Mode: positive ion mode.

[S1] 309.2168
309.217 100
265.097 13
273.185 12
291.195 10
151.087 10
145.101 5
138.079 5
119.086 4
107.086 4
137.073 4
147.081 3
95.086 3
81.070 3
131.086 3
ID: Ion formula probably C17H29N2O3+. A better scan would help confirm this. Eluted at 195 s.

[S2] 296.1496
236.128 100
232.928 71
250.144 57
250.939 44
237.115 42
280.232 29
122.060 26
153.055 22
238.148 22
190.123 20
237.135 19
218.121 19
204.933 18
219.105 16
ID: Losses from the precursor: CH2O2 to 250.144, C2H4O2 to 236.128. Peaks explained: 250.144 C14H20NO3+, 236.128 C13H18NO3+, 190.123 C12H16NO+, 153.055 C8H9O3+, 122.060 C7H8NO+. C15H22NO5+; most likely C15H21NO5 as [M+H]+. No structure assigned. Eluted at 195 s.

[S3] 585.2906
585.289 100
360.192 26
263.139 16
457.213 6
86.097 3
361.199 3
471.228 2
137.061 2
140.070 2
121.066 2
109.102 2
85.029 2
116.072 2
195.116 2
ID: Fragments with one fitting formula: 137.061 C8H9O2+, 121.066 C8H9O+, 86.097 C5H12N+. No confident formula. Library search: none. Eluted at 196 s.

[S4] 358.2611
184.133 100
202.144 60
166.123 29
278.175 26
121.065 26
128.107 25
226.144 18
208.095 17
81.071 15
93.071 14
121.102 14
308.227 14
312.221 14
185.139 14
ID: Losses from the precursor: C2H6O to 312.221. Ion formula probably C19H36NO5+. Eluted at 196 s.

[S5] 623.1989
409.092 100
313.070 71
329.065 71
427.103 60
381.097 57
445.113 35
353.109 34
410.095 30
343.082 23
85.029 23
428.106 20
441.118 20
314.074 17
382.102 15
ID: C29H35O15+; most likely C29H34O15 as [M+H]+. No structure assigned. Eluted at 196 s.

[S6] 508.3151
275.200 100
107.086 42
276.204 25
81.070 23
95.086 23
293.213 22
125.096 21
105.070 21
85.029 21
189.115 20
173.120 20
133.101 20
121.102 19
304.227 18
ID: Fragments with one fitting formula: 107.086 C8H11+, 95.086 C7H11+, 81.070 C6H9+. No confident formula. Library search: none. Eluted at 197 s.

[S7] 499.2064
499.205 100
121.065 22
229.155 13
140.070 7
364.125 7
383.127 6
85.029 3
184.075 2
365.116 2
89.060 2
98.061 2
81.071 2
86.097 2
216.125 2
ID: Ion formula probably C24H32N2NaO8+. This ion alone may not settle the call. Eluted at 197 s.

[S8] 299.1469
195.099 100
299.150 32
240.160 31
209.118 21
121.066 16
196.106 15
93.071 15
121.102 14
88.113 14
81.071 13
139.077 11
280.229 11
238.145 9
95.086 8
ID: Fragments with one fitting formula: 121.102 C9H13+, 93.071 C7H9+, 88.113 C5H14N+. No confident formula. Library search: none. Eluted at 198 s.

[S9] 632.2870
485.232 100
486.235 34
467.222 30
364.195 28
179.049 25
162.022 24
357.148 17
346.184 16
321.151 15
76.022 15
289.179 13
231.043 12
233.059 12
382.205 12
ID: C28H46N3O11S+; most likely C28H45N3O11S as [M+H]+. No structure assigned. Class: Carboxylic acids and derivatives. A better scan would help confirm this. Eluted at 198 s.

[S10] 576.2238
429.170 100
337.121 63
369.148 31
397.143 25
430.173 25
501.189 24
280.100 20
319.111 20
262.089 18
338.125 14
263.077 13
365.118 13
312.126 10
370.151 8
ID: Losses from the precursor: C2H5NO2 to 501.189. No confident formula. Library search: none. Eluted at 199 s.

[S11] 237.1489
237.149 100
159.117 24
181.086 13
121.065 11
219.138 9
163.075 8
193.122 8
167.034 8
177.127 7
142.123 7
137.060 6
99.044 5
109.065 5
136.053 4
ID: Losses from the precursor: H2O to 219.138, C4H8 to 181.086, C2H4O2 to 177.127. C14H21O3+; most likely C14H20O3 as [M+H]+. No structure assigned. Eluted at 199 s.

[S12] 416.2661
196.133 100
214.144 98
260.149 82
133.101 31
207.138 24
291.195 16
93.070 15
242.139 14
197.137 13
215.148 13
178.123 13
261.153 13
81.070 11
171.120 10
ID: Fragments with one fitting formula: 133.101 C10H13+, 93.070 C7H9+, 81.070 C6H9+. No confident formula. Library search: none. Eluted at 200 s.

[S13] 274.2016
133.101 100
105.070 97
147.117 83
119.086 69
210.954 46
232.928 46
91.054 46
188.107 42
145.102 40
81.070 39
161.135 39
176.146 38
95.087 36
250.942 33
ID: Main product ions: 147.117 C11H15+, 133.101 C10H13+, 105.070 C8H9+. C14H28NO4+; most likely C14H24O4 as [M+NH4]+. No structure assigned. Eluted at 200 s.

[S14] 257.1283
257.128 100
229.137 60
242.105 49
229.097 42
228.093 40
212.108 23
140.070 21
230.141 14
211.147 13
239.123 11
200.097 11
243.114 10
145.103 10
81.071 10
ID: Losses from the precursor: C2H4 to 229.097, CH3NO to 212.108. Ion formula C15H17N2O2+; adduct and structure open. A better scan would help confirm this. Eluted at 201 s.

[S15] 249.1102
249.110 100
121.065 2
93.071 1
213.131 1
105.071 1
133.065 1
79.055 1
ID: Ion formula probably C12H18NaO4+. Eluted at 201 s.
Possible structures for C12H18O4 [M+Na]+ (probability): 20% ethyl 2-(4-acetyloxycyclohexylidene)acetate, CCOC(=O)C=C1CCC(OC(C)=O)CC1 | 5% dimethyl 5-ethenyl-2,5-dimethylhex-2-enedioate, C=CC(C)(CC=C(C)C(=O)OC)C(=O)OC | 5% Graphostromol I, CCC(=O)C(C)C(O)C=CC(C)=CC(=O)O | 3% diethyl 5-ethenylhex-2-enedioate, C=CC(CC=CC(=O)OCC)C(=O)OCC | 67% other

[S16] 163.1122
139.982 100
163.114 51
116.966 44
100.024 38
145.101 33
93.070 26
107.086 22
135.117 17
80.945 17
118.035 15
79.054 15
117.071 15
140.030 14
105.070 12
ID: Losses from the precursor: H2O to 145.101, CO to 135.117, C2H6O to 117.071. Fragments with one fitting formula: 145.101 C11H13+, 107.086 C8H11+, 93.070 C7H9+. No confident formula. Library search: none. Eluted at 201 s.

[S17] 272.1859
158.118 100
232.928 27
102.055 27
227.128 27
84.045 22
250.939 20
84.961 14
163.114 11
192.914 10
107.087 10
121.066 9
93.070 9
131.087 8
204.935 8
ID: Losses from the precursor: C2H7N to 227.128. Ion formula probably C14H26NO4+. Eluted at 202 s.

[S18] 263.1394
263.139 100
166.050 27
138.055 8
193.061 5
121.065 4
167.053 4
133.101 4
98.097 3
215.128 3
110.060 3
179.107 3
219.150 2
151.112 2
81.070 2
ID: Ion formula probably C14H19N2O3+. A better scan would help confirm this. Eluted at 202 s.
Possible structures for C14H18N2O3 [M+H]+ (probability): 35% Methohexital, C=CCC1(C(C)C#CCC)C(=O)NC(=O)N(C)C1=O | 65% other

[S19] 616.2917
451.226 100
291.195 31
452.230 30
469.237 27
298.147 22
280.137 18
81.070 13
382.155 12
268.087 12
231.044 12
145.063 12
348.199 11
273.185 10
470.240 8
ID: Ion formula probably C28H46N3O10S+. This ion alone may not settle the call. Eluted at 202 s.

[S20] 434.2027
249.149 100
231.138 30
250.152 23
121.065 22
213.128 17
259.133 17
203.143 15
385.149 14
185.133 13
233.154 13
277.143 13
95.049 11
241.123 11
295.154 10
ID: Assigned ions: 249.149 C15H21O3+, 231.138 C15H19O2+, 121.065 C8H9O+. C19H32NO10+; most likely C19H28O10 as [M+NH4]+. No structure assigned. Eluted at 203 s.

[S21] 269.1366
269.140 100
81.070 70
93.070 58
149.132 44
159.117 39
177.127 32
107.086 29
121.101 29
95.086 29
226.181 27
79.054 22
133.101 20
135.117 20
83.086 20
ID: Fragments with one fitting formula: 149.132 C11H17+, 93.070 C7H9+, 81.070 C6H9+. No confident formula. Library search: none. Eluted at 203 s.

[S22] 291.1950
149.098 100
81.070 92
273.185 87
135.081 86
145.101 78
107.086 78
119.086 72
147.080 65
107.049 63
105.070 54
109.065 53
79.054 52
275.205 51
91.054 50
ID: Losses from the precursor: H2O to 273.185. Fragments with one fitting formula: 145.101 C11H13+, 107.086 C8H11+, 81.070 C6H9+. No confident formula. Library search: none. Eluted at 204 s.

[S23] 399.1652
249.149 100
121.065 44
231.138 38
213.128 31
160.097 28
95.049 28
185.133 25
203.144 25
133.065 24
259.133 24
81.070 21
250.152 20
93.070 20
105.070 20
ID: Ion formula probably C19H27O9+. Eluted at 205 s.

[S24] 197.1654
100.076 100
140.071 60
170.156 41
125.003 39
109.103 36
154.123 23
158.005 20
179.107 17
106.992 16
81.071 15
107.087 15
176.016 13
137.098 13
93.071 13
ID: Fragments with one fitting formula: 154.123 C9H16NO+, 93.071 C7H9+, 81.071 C6H9+. No confident formula. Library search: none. Eluted at 205 s.

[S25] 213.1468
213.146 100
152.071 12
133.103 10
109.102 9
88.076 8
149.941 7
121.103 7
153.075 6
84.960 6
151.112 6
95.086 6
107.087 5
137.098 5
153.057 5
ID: No confident formula. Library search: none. Eluted at 205 s.

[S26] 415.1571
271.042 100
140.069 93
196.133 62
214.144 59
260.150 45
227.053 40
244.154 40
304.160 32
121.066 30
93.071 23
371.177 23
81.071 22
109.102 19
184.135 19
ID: Fragments with one fitting formula: 93.071 C7H9+, 81.071 C6H9+. No confident formula. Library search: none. Eluted at 206 s.

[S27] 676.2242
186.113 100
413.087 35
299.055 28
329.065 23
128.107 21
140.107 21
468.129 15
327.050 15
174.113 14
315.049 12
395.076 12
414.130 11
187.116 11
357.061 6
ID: Fragment formulas: 413.087 C21H17O9+, 329.065 C17H13O7+, 299.055 C16H11O6+, 186.113 C9H16NO3+. Ion formula probably C32H38NO15+. Eluted at 206 s.

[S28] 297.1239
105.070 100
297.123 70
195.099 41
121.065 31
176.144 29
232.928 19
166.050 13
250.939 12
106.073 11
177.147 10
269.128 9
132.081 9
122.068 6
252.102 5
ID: Ion formula probably C17H17N2O3+. Eluted at 206 s.
Possible structures (probability): 5% CCc1cc(=O)oc2nc(CCc3ccccc3)[nH]c(=O)c12 as [M+H]+ | 4% COc1cc2c(cc1O)N=CC1CC3C=CC=CC3N1C2=O as [M+H]+ | 4% O=C(O)C1=CC(=CC=NCCc2ccccc2)CC(C(=O)O)N1 as [M+H-H2O]+ | 87% other

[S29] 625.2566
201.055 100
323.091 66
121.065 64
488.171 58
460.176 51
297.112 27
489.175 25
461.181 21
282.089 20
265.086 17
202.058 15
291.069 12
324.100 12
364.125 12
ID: Tentatively Cannabisin D, COc1cc(C2c3cc(O)c(OC)cc3C=C(C(=O)NCCc3ccc(O)cc3)C2C(=O)NCCc2ccc(O)cc2)ccc1O or a related isomer (C36H36N2O8, [M+H]+). Eluted at 207 s.
Possible structures for C36H36N2O8 [M+H]+ (probability): 32% Cannabisin D, COc1cc(C2c3cc(O)c(OC)cc3C=C(C(=O)NCCc3ccc(O)cc3)C2C(=O)NCCc2ccc(O)cc2)ccc1O | 8% COc1cc(C2c3cc(O)c(OC)cc3C(=CC(=O)NCCc3ccc(O)cc3)C2C(=O)NCCc2ccc(O)cc2)ccc1O | 6% Grossamide or its isomer, COc1cc(C2Oc3c(OC)cc(C=CC(=O)NCCc4ccc(O)cc4)cc3C2C(=O)NCCc2ccc(O)cc2)ccc1O | 3% Heliotropamide, COc1cc(C=C2C(=O)N(CCc3ccc(O)cc3)C(c3ccc(O)c(OC)c3)C2C(=O)NCCc2ccc(O)cc2)ccc1O | 3% COc1cc(C=C(C(=O)NCCc2ccc(O)cc2)C(=Cc2ccc(O)c(OC)c2)C(=O)NCCc2ccc(O)cc2)ccc1O | 48% other

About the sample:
Organism or sample type: Zea mays
MS platform: Q-Exactive
Preparation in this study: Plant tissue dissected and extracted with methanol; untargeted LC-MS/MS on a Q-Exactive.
Extract: methanol
Treatment: untreated control
Material: corn plant tissue
Data set: Corn-Bacillus Interaction V
Accession: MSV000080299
